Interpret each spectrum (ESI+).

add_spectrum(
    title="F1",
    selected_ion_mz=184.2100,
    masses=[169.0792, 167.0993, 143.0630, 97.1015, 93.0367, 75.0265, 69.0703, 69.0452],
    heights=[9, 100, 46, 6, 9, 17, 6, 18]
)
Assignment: No confident match or formula. Retention 13.4 min.

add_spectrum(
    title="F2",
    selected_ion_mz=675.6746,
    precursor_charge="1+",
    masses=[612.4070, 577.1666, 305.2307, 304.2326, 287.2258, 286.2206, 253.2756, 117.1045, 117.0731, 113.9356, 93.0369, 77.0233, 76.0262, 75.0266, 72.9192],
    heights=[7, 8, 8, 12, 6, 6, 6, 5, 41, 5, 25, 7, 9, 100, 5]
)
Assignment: Composition C44H87N2O2+; not identified further. This scan alone may not settle the call. Some main peaks are unassigned, so the spectrum may be mixed. Retention 13.4 min.

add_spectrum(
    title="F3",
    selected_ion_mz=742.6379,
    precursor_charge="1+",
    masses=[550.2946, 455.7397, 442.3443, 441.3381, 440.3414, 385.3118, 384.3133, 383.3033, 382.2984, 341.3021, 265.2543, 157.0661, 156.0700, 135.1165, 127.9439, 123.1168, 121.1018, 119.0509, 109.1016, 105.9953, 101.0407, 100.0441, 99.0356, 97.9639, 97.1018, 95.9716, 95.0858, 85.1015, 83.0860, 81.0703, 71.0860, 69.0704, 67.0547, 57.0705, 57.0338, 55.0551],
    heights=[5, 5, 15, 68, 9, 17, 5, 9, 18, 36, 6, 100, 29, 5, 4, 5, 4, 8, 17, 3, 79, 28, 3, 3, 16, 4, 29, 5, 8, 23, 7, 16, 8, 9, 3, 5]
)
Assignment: Low-mass fragments fit 135.1165 C10H15+, 109.1016 C8H13+, 97.1018 C7H13+, 95.0858 C7H11+, 85.1015 C6H13+, 83.0860 C6H11+, 81.0703 C6H9+, 71.0860 C5H11+, 69.0704 C5H9+, 67.0547 C5H7+, 57.0705 C4H9+. Retention 12.2 min.

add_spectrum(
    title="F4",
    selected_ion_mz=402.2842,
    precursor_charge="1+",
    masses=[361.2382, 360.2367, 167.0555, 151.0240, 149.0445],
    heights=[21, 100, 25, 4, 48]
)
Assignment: Reads as siloxane background ion. Retention 12.8 min.

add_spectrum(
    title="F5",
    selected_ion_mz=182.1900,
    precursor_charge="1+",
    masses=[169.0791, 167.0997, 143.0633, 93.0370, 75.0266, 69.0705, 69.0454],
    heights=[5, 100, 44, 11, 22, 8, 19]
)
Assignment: Composition C12H24N+; not identified further. Some main peaks are unassigned, so the spectrum may be mixed. Retention 12.1 min.

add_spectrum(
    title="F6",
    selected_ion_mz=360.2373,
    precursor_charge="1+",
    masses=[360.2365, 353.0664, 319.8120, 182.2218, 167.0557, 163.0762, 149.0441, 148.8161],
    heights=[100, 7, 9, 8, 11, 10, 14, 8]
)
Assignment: Reads as siloxane background ion. This scan alone may not settle the call. Retention 11.9 min.

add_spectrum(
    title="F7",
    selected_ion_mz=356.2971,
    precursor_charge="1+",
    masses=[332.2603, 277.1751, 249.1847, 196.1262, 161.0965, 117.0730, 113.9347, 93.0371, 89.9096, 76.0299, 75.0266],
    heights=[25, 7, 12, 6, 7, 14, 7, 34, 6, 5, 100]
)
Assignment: Tentative composition C21H42NOS+. Retention 12.3 min.
Peak formulas, by exact mass: 75.0266: C3H7S+; 93.0371: C3H9OS+; 117.0730: C6H13S+

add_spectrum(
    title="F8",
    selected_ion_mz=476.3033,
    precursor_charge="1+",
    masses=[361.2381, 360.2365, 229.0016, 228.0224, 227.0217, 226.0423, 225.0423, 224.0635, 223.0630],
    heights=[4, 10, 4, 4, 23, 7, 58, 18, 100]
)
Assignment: Reads as siloxane background ion. Retention 12.9 min.

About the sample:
The study covers: Bacteria, Fungi
Acquired on: Q Exactive Plus
Preparation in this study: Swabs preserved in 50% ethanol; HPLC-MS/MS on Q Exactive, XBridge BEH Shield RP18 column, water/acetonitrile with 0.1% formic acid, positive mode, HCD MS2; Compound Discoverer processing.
Material: building material coupon swab
Setting: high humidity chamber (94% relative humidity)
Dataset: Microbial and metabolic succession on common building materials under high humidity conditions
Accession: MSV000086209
